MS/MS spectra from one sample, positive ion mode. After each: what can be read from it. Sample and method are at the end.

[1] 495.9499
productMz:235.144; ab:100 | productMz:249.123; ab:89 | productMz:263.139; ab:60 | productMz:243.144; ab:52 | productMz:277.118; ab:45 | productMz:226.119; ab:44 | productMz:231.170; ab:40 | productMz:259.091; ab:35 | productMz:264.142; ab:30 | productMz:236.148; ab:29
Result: Unassigned. RT = 281 s

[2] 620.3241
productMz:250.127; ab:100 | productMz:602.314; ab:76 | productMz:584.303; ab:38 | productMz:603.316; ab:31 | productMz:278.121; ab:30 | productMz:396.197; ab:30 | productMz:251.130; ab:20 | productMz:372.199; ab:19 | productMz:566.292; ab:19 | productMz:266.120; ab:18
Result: Losses from the precursor: H2O to 602.314, 2 H2O to 584.303, 3 H2O to 566.292. RT = 599 s

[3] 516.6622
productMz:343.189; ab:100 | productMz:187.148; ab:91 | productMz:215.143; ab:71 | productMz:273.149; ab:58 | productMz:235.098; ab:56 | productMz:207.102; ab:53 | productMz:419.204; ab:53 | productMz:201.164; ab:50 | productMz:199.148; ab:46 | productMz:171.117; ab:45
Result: Small ions: 171.117 C13H15+. RT = 678 s

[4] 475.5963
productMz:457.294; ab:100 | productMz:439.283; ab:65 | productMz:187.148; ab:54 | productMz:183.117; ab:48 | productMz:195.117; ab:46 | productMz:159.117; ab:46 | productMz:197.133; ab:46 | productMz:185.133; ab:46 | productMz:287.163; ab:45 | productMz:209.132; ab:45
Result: Small ions: 159.117 C12H15+. RT = 795 s

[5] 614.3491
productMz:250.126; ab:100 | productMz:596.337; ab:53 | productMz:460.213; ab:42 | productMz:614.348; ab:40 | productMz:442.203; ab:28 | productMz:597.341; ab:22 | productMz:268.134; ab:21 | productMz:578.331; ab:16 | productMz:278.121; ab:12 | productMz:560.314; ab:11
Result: Ion C35H52NO6S+, likely [M+H]+ of C35H51NO6S; structure open. Class: Azoles. (p = 0.80). RT = 808 s.
Peaks: 250.126: C14H20NOS+; 278.121: C15H20NO2S+; 442.203: C25H32NO4S+; 460.213: C25H34NO5S+; 560.314: C32H48O6S+•; 578.331: C35H48NO4S+ loss of 2 H2O; 596.337: C35H50NO5S+ loss of H2O; 614.348: C35H52NO6S+ (precursor)
Chance of each structure: Thuggacin A, CC=C(C)C=C(C)C(O)C(C)C(O)C(O)C1CC=CC=CC(O)CC(O)C(C)c2nc(cs2)C=C(CCCCCC)C(=O)O1 as [M+H-H2O]+ (17%); CC=C(C)C=C(C)C(O)C(C)C(O)C1CCC=CC=CC(=O)CC(O)C(C)c2nc(cs2)C=C(CCCCCC)C(=O)O1 as [M+H]+ (in silico) (4%); Thuggacin B, CC=C(C)C=C(C)C(O)C(C)C(O)C1OC(=O)C(CCCCCC)=Cc2csc(n2)C(C)C(O)CC(O)C=CC=CCC1O as [M+H-H2O]+ (3%); other (76%)

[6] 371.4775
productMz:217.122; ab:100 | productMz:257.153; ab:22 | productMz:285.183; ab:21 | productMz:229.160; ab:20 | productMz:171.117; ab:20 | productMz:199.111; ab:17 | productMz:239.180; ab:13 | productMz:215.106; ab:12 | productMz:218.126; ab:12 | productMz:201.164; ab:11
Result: Small ions: 171.117 C13H15+. RT = 931 s

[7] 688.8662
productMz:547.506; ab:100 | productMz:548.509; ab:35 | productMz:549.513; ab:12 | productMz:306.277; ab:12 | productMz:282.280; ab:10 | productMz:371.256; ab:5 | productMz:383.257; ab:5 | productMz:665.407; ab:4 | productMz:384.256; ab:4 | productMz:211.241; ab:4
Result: Reads as inorganic or metal-containing ion. (p = 0.80). RT = 939 s

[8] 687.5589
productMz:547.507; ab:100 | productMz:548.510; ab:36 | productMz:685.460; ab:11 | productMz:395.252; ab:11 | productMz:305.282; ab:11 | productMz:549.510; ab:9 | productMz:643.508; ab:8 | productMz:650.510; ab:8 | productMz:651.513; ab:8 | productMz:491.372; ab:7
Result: Reads as inorganic or metal-containing ion. (p = 0.80). RT = 1040 s

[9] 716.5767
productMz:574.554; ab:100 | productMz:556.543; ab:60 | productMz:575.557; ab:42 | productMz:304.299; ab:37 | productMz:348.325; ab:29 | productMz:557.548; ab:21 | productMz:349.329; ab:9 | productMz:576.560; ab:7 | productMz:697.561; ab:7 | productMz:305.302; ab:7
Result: Best ion formula, uncertain: C40H80N2O6P+. What was isolated is the M+1 isotope of that ion. (p = 0.51). RT = 1161 s

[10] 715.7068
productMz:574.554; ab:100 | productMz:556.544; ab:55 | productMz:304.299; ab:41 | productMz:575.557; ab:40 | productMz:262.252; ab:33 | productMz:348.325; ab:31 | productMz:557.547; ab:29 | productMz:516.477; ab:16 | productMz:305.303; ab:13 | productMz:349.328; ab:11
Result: Ranked ion formulas (unconfirmed): C47H91N2O2+ (score 0.14, explains 59%). RT = 1167 s

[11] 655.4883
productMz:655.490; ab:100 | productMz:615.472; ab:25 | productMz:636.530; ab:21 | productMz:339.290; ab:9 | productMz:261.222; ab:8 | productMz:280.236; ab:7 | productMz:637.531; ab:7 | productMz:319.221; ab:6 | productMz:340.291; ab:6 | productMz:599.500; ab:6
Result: Best ion formula, uncertain: C39H68NaO6+. This scan alone may not settle the call. RT = 1214 s

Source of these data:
Species: Sorangium cellulosum
MS platform: maXis 4G
Medium: A medium
Strain: So ceGT47
Extract: culture extract
Method: SPL-MS2
Title: Sorangium cellulosum So ce38 and So ceGT47, various media, auto-MS2 and SPL-MS2
Keywords: myxobacteria, Sorangium cellulosum, SPL-MS2
